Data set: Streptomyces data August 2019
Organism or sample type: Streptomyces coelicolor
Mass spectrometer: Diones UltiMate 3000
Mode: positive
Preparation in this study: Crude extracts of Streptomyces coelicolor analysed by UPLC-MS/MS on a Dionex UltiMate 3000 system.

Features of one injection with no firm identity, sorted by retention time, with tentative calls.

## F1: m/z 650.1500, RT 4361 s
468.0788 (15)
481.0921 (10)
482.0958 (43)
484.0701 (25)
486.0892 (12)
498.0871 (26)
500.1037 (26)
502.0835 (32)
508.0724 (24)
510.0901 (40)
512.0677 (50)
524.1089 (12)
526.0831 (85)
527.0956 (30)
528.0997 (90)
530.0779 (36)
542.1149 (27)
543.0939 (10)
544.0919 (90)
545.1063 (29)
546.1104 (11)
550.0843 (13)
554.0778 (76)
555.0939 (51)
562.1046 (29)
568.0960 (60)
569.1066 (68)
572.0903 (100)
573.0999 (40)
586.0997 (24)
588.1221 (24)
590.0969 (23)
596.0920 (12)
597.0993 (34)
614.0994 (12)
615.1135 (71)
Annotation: Tentative composition C32H28NO14+. Another ion of the same compound would help confirm this.

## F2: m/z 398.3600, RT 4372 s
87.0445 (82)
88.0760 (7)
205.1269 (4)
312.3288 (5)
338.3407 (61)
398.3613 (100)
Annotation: Tentative composition C24H48NO3+.
Peaks: 87.0445: C4H7O2+; 88.0760: C4H10NO+; 338.3407: C22H44NO+ (C2H4O2 lost); 398.3613: C24H48NO3+ precursor

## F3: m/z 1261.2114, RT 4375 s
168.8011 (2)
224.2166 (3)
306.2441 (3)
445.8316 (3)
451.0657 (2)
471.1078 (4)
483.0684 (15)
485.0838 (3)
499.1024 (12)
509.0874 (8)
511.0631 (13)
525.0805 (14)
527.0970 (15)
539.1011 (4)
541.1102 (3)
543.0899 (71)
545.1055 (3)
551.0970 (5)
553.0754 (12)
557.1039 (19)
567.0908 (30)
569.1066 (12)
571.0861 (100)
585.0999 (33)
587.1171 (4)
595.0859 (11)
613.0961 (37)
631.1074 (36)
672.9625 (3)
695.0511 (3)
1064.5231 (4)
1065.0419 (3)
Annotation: Tentative composition C64H45O28+. Some main peaks are unassigned, so the spectrum may be mixed.

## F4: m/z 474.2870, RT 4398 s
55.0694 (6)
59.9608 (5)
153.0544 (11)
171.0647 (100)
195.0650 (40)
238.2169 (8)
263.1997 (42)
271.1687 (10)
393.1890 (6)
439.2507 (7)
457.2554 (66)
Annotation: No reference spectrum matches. Tentative formulas, best first: C27H40NO6+ (score 0.22, explains 81%).

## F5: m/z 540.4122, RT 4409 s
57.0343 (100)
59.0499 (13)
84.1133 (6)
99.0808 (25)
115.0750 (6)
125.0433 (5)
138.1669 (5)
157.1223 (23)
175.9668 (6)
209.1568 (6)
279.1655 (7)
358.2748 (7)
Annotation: Likely formula C27H54O9 ([M+NH4]+, ion C27H58NO9+). Likely class: Organooxygen compounds.
Peaks: 57.0343: C3H5O+; 59.0499: C3H7O+; 99.0808: C6H11O+; 115.0750: C6H11O2+; 125.0433: C3H9O5+; 157.1223: C9H17O2+
Candidates for C27H54O9 [M+NH4]+, with the chance of each: C=CCOCC(C)OCC(C)OCC(C)OCC(C)OCC(C)OCC(C)OCC(C)OCC(C)O (in silico) (19%); C=CCOC(C)COC(C)COC(C)COC(C)COC(C)COC(C)COC(C)COC(C)CO (in silico) (3%); something else (78%)

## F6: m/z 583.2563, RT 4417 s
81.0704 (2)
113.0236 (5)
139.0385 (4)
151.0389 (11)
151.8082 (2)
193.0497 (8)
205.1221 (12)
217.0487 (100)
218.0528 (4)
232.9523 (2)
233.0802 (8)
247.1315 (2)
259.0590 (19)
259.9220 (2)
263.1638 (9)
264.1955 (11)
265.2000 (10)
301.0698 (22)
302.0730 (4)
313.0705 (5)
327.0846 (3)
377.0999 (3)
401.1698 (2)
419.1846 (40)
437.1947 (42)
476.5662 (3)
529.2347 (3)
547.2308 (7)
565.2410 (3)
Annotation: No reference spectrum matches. Tentative formulas, best first: C32H39O10+ (score 0.17, explains 93%). By mass alone: 113.0236 C5H5O3+.

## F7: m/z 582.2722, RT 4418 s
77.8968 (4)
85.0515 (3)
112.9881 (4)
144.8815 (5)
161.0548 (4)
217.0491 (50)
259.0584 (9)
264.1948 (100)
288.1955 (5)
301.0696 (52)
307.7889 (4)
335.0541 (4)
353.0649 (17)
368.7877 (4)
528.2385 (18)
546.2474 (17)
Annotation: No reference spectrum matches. Tentative formulas, best first: C32H40NO9+ (score 0.14, explains 79%). Neutral losses: 3 H2O to 528.2385.

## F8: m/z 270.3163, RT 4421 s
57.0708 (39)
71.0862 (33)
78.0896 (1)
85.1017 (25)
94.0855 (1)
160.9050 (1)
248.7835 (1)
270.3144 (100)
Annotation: Tentative composition C18H40N+. This scan alone may not settle the call.
Peaks: 57.0708: C4H9+; 71.0862: C5H11+ (C13H29N lost); 85.1017: C6H13+ (C12H27N lost); 270.3144: C18H40N+ precursor

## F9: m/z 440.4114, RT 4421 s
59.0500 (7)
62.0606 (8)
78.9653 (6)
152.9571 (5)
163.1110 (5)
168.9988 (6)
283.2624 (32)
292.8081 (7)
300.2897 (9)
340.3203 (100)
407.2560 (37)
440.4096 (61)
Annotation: Likely formula C27H53NO3 ([M+H]+, ion C27H54NO3+).
Peaks: 59.0500: C3H7O+; 62.0606: C2H8NO+; 163.1110: C11H15O+; 283.2624: C18H35O2+ (C9H19NO lost); 300.2897: C18H38NO2+ (C9H16O lost); 340.3203: C21H42NO2+ (C6H12O lost); 440.4096: C27H54NO3+ precursor
Candidates for C27H53NO3 [M+H]+, with the chance of each: CCCCCCCCCCCCCCCC(=O)OCCN1C(C)(C)CC(O)CC1(C)C (in silico) (22%); something else (78%)

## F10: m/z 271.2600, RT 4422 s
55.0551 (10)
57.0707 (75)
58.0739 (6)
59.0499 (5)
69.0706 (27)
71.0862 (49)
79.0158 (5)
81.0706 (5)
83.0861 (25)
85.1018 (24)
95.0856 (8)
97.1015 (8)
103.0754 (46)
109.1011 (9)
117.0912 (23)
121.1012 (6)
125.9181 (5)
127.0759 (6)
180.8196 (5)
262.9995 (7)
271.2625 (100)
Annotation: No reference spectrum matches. Formula: undetermined. By mass alone: 71.0862 C5H11+, 69.0706 C5H9+, 59.0499 C3H7O+, 57.0707 C4H9+.

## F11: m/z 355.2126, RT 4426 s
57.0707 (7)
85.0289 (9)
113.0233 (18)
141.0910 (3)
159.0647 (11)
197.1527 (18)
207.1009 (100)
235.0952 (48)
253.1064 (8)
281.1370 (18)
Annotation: Tentative composition C19H31O6+.
Peaks: 57.0707: C4H9+; 85.0289: C4H5O2+; 113.0233: C5H5O3+; 159.0647: C7H11O4+ (C12H20O2 lost); 197.1527: C12H21O2+ (C7H10O4 lost); 207.1009: C12H15O3+ (C7H16O3 lost); 253.1064: C13H17O5+ (C6H14O lost); 281.1370: C15H21O5+ (C4H10O lost)

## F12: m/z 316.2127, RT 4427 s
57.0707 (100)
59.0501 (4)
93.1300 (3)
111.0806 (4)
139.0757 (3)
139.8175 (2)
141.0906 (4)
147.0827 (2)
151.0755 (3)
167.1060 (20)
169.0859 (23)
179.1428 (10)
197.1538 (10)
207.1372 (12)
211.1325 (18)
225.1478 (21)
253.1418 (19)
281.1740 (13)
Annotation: Likely formula C16H26O5 ([M+NH4]+, ion C16H30NO5+).
Peaks: 57.0707: C4H9+; 141.0906: C8H13O2+ (C8H17NO3 lost); 167.1060: C10H15O2+ (C6H15NO3 lost); 169.0859: C9H13O3+ (C7H17NO2 lost); 179.1428: C12H19O+ (C4H11NO4 lost); 197.1538: C12H21O2+ (C4H9NO3 lost); 207.1372: C13H19O2+ (C3H11NO3 lost); 211.1325: C12H19O3+ (C4H11NO2 lost); 225.1478: C13H21O3+ (C3H9NO2 lost); 253.1418: C14H21O4+ (C2H9NO lost); 281.1740: C16H25O4+ (H2O + NH3 lost)

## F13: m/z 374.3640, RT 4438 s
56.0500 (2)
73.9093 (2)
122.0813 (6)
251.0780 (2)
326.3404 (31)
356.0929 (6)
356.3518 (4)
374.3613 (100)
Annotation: Tentatively N,N-bis(2-hydroxyethyl)octadecan-1-amine oxide, CCCCCCCCCCCCCCCCCC[N+]([O-])(CCO)CCO or a related isomer (C22H47NO3, [M+H]+). Likely class: Organonitrogen compounds.
Peaks: 56.0500: C3H6N+; 122.0813: C4H12NO3+; 326.3404: C21H44NO+ (CH4O2 lost); 356.3518: C22H46NO2+ (H2O lost); 374.3613: C22H48NO3+ precursor
Candidates for C22H47NO3 [M+H]+, with the chance of each: N,N-bis(2-hydroxyethyl)octadecan-1-amine oxide, CCCCCCCCCCCCCCCCCC[N+]([O-])(CCO)CCO (61%); something else (39%)

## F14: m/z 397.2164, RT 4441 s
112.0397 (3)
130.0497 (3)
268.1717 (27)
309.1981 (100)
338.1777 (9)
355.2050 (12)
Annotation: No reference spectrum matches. Tentative formulas, best first: C20H33N2O4S+ (score 0.34, explains 79%). Neutral losses: C2H2O to 355.2050, C5H7NO3 to 268.1717.

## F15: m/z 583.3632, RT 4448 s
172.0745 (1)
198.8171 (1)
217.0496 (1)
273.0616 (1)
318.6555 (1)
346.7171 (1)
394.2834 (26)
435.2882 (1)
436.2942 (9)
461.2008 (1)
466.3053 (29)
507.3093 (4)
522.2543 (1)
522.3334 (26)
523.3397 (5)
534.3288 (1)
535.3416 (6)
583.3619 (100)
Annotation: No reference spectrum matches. Tentative formulas, best first: C28H56O10P+ (score 0.14, explains 82%).

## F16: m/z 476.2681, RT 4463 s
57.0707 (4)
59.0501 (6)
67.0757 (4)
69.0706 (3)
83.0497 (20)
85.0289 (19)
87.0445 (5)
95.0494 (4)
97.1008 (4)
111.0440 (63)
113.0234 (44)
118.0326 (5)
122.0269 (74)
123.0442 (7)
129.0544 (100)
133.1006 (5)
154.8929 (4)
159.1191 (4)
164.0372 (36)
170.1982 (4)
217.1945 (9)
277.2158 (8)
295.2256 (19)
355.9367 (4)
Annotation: Tentative composition C23H42NO7S+. Likely class: Carboxylic acids and derivatives.
Peaks: 57.0707: C4H9+; 83.0497: C5H7O+; 85.0289: C4H5O2+; 87.0445: C4H7O2+; 111.0440: C6H7O2+; 113.0234: C5H5O3+; 118.0326: C4H8NOS+; 122.0269: C3H8NO2S+; 123.0442: C7H7O2+; 129.0544: C6H9O3+; 133.1006: C10H13+; 159.1191: C9H19S+; 164.0372: C5H10NO3S+; 217.1945: C16H25+; 277.2158: C18H29O2+ (C5H13NO5S lost); 295.2256: C18H31O3+ (C5H11NO4S lost)
